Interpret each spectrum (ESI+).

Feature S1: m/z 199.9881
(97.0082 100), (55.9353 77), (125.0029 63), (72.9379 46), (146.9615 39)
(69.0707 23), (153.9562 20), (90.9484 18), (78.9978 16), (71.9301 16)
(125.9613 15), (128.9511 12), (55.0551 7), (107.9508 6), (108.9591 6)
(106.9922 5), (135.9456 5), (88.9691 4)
Likely inorganic or metal-containing ion. A better scan would help confirm this. Confidence 0.78. tR 77 s.

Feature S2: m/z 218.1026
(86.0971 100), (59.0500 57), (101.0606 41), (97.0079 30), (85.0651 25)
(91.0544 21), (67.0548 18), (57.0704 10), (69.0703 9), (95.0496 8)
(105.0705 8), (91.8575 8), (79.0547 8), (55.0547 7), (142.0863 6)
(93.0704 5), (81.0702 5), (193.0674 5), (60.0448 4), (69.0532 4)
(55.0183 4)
Best ion formula, uncertain: C9H16NO5+. Confidence 0.65. tR 78 s.
Assigned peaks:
- m/z 55.0183 C3H3O+
- m/z 55.0547 C4H7+
- m/z 57.0704 C4H9+
- m/z 59.0500 C3H7O+
- m/z 60.0448 C2H6NO+
- m/z 67.0548 C5H7+
- m/z 69.0703 C5H9+
- m/z 79.0547 C6H7+
- m/z 81.0702 C6H9+
- m/z 85.0651 C5H9O+
- m/z 86.0971 C5H12N+
- m/z 91.0544 C7H7+
- m/z 93.0704 C7H9+
- m/z 95.0496 C6H7O+
- m/z 101.0606 C5H9O2+
- m/z 105.0705 C8H9+
- m/z 142.0863 C7H12NO2+ loss of C2H4O3

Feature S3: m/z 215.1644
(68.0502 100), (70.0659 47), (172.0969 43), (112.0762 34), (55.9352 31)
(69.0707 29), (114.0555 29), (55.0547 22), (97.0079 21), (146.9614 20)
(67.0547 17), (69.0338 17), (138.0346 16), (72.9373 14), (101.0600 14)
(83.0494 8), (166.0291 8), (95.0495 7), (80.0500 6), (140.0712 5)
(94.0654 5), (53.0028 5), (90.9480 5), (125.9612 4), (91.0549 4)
Fragments with one fitting formula: 101.0600 C5H9O2+, 83.0494 C5H7O+, 69.0338 C4H5O+, 67.0547 C5H7+, 55.0547 C4H7+. tR 78 s.

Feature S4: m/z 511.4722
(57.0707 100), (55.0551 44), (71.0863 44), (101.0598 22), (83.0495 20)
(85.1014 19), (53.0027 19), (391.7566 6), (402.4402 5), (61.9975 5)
Best ion formula, uncertain: C32H63O4+. Confidence 0.75. tR 79 s.
Assigned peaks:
- m/z 53.0027 C3HO+
- m/z 55.0551 C4H7+
- m/z 57.0707 C4H9+
- m/z 71.0863 C5H11+
- m/z 83.0495 C5H7O+
- m/z 85.1014 C6H13+
- m/z 101.0598 C5H9O2+

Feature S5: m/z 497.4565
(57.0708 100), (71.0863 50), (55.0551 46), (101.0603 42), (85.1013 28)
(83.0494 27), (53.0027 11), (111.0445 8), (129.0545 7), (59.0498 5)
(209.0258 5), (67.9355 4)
Best ion formula, uncertain: C31H61O4+. Class: Fatty Acyls. Confidence 0.81. tR 79 s.
Assigned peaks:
- m/z 53.0027 C3HO+
- m/z 55.0551 C4H7+
- m/z 57.0708 C4H9+
- m/z 59.0498 C3H7O+
- m/z 71.0863 C5H11+
- m/z 83.0494 C5H7O+
- m/z 85.1013 C6H13+
- m/z 101.0603 C5H9O2+
- m/z 111.0445 C6H7O2+
- m/z 129.0545 C6H9O3+

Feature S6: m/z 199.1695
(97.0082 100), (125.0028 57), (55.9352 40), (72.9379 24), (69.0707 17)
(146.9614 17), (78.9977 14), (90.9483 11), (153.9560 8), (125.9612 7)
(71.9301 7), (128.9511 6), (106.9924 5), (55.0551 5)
Best ion formula, uncertain: C12H23O2+. The call may need more than this one scan. Much of the strong signal is not assigned to this ion. tR 80 s.

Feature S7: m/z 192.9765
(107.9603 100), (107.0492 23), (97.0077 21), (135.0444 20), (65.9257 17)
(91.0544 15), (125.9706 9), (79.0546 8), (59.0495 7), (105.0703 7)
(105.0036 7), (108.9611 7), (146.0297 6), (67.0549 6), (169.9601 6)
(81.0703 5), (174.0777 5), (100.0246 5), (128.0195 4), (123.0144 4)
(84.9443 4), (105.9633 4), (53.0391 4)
No confident match or formula. tR 80 s.

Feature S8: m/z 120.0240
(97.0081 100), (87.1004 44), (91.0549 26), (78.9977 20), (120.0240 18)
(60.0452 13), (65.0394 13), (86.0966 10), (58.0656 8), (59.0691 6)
Unassigned. tR 80 s.

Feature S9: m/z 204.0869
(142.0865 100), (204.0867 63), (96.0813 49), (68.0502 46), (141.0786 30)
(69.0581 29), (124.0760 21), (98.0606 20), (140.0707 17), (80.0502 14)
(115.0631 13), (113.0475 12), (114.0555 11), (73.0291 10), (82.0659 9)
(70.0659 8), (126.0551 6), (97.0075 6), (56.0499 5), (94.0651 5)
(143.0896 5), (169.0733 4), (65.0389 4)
Likely formula C8H13NO5 ([M+H]+, ion C8H14NO5+). Confidence 0.75. tR 81 s.
Assigned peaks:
- m/z 56.0499 C3H6N+
- m/z 65.0389 C5H5+
- m/z 68.0502 C4H6N+
- m/z 70.0659 C4H8N+
- m/z 73.0291 C3H5O2+
- m/z 80.0502 C5H6N+
- m/z 82.0659 C5H8N+
- m/z 94.0651 C6H8N+
- m/z 96.0813 C6H10N+
- m/z 98.0606 C5H8NO+
- m/z 114.0555 C5H8NO2+ loss of C3H6O3
- m/z 124.0760 C7H10NO+ loss of CH4O4
- m/z 126.0551 C6H8NO2+ loss of C2H6O3
- m/z 140.0707 C7H10NO2+ loss of CH2O2 + H2O
- m/z 142.0865 C7H12NO2+ loss of CH2O3
- m/z 204.0867 C8H14NO5+ precursor

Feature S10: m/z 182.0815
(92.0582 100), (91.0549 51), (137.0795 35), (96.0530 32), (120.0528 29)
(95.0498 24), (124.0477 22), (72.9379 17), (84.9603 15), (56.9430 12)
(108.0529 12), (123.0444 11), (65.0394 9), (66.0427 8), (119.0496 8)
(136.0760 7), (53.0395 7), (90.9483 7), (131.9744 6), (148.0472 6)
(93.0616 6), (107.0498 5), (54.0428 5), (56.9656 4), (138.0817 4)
Composition C9H12NO3+; not identified further. Much of the strong signal is not assigned to this ion. tR 82 s.

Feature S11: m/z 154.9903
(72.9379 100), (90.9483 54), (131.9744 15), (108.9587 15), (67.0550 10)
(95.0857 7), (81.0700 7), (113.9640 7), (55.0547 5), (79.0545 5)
Probably not a sample metabolite as such: iron adduct ion, FeC4H7N2O+. Confidence 0.97. tR 83 s.

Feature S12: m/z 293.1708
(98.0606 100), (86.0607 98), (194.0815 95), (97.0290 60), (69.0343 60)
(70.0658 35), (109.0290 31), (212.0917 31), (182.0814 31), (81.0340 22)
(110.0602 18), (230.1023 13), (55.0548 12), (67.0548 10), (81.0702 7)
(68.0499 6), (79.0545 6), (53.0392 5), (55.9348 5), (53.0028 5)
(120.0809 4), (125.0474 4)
Best ion formula, uncertain: C12H25N2O6+. Another ion of the same compound would help confirm this. Confidence 0.84. tR 83 s.
Assigned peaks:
- m/z 53.0028 C3HO+
- m/z 53.0392 C4H5+
- m/z 55.0548 C4H7+
- m/z 67.0548 C5H7+
- m/z 68.0499 C4H6N+
- m/z 69.0343 C4H5O+
- m/z 70.0658 C4H8N+
- m/z 79.0545 C6H7+
- m/z 81.0340 C5H5O+
- m/z 81.0702 C6H9+
- m/z 86.0607 C4H8NO+
- m/z 97.0290 C5H5O2+
- m/z 98.0606 C5H8NO+
- m/z 109.0290 C6H5O2+
- m/z 110.0602 C6H8NO+
- m/z 120.0809 C8H10N+
- m/z 182.0814 C9H12NO3+
- m/z 194.0815 C10H12NO3+ loss of C2H13NO3
- m/z 212.0917 C10H14NO4+ loss of C2H11NO2
- m/z 230.1023 C10H16NO5+ loss of C2H9NO

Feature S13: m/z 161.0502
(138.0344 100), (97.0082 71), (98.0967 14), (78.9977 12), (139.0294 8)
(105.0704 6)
No annotation. tR 84 s.

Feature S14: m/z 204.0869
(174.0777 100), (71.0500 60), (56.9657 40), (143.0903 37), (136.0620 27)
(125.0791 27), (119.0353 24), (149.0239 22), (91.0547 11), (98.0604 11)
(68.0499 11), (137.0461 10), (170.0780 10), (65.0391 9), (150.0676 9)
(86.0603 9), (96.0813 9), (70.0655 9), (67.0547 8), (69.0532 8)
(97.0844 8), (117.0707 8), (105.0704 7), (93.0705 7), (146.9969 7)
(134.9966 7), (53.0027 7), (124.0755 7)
Composition C8H14NO5+; not identified further. A better scan would help confirm this. tR 85 s.

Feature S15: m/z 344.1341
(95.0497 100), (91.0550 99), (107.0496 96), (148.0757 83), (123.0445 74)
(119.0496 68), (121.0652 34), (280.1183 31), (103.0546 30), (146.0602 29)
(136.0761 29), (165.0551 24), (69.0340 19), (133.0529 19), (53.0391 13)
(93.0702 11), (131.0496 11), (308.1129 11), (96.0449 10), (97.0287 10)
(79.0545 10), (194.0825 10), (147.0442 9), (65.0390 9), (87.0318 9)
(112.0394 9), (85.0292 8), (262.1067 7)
Likely N-Fructosyl tyrosine, O=C(O)C(Cc1ccc(O)cc1)NCC1(O)OC(CO)C(O)C1O or a close isomer (C15H21NO8, [M+H]+). Confidence 0.74. tR 86 s.
Chance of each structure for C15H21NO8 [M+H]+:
- N-Fructosyl tyrosine, O=C(O)C(Cc1ccc(O)cc1)NCC1(O)OC(CO)C(O)C1O (0.24)
- N-(1-deoxy-fructopyranos-1-yl)-tyrosine betaine, O=C(O)C(Cc1ccc(O)cc1)NCC1(O)OCC(O)C(O)C1O (0.09)
- O=C(O)C(Cc1ccc(O)cc1)NC1(CO)OC(CO)C(O)C1O (0.03)
- not listed (0.64)
Assigned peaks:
- m/z 53.0391 C4H5+
- m/z 65.0390 C5H5+
- m/z 69.0340 C4H5O+
- m/z 79.0545 C6H7+
- m/z 85.0292 C4H5O2+
- m/z 91.0550 C7H7+
- m/z 93.0702 C7H9+
- m/z 95.0497 C6H7O+
- m/z 96.0449 C5H6NO+
- m/z 97.0287 C5H5O2+
- m/z 103.0546 C8H7+
- m/z 107.0496 C7H7O+
- m/z 112.0394 C5H6NO2+
- m/z 119.0496 C8H7O+
- m/z 121.0652 C8H9O+
- m/z 123.0445 C7H7O2+
- m/z 131.0496 C9H7O+
- m/z 133.0529 C8H7NO+•
- m/z 136.0761 C8H10NO+
- m/z 146.0602 C9H8NO+
- m/z 147.0442 C9H7O2+
- m/z 148.0757 C9H10NO+
- m/z 165.0551 C9H9O3+
- m/z 194.0825 C10H12NO3+
- m/z 280.1183 C14H18NO5+ loss of CH2O2 + H2O
- m/z 308.1129 C15H18NO6+ loss of 2 H2O

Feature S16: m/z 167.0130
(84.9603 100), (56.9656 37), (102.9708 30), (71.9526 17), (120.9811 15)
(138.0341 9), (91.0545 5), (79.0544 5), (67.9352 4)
Probably not a sample metabolite as such: calcium adduct ion, CaC5H7N2O2+. Confidence 0.75. tR 86 s.

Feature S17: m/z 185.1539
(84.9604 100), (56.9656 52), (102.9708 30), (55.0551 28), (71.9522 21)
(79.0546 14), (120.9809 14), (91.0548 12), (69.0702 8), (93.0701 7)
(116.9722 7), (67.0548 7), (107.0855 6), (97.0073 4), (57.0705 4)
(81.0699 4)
Likely formula C11H20O2 ([M+H]+, ion C11H21O2+). Much of the strong signal is not assigned to this ion. tR 87 s.

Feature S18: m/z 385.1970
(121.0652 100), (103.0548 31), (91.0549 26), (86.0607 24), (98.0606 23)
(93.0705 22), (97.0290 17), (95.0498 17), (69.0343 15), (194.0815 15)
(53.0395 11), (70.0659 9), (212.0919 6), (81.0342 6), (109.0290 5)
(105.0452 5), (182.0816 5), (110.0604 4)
Candidate ion formulas, none certain: C18H29N2O7+ 0.44. Fragments with one fitting formula: 121.0652 C8H9O+, 109.0290 C6H5O2+, 105.0452 C6H5N2+, 103.0548 C8H7+, 98.0606 C5H8NO+, 97.0290 C5H5O2+, 95.0498 C6H7O+, 93.0705 C7H9+, 91.0549 C7H7+, 86.0607 C4H8NO+, 81.0342 C5H5O+. tR 88 s.

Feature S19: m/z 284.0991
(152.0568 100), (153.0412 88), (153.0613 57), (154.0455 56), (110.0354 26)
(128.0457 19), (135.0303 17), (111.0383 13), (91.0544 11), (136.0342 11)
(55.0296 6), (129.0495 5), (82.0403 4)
[M+H]+ of C10H13N5O5; a weak lead is Guanosine, Nc1nc2c(ncn2C2OC(CO)C(O)C2O)c(=O)[nH]1 or something close to it. Class: Purine nucleosides. Confidence 0.55. tR 90 s.
Chance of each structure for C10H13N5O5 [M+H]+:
- Guanosine, Nc1nc2c(ncn2C2OC(CO)C(O)C2O)c(=O)[nH]1 (0.33)
- Crotonoside, Nc1nc(O)nc2c1ncn2C1OC(CO)C(O)C1O (0.05)
- Nc1nc(=O)n2ccn(C3OC(CO)C(O)C3O)c2n1 (0.04)
- 7-beta-Ribofuranosylguanine, Nc1nc2ncn(C3OC(CO)C(O)C3O)c2c(=O)[nH]1 (0.03)
- not listed (0.55)
Assigned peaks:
- m/z 55.0296 C2H3N2+
- m/z 82.0403 C3H4N3+
- m/z 91.0544 C7H7+
- m/z 110.0354 C4H4N3O+
- m/z 128.0457 C4H6N3O2+
- m/z 135.0303 C5H3N4O+
- m/z 152.0568 C5H6N5O+
- m/z 153.0412 C5H5N4O2+

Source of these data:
Instrument: Thermo-Fisher Q-Orbitrap MS/MS
Preparation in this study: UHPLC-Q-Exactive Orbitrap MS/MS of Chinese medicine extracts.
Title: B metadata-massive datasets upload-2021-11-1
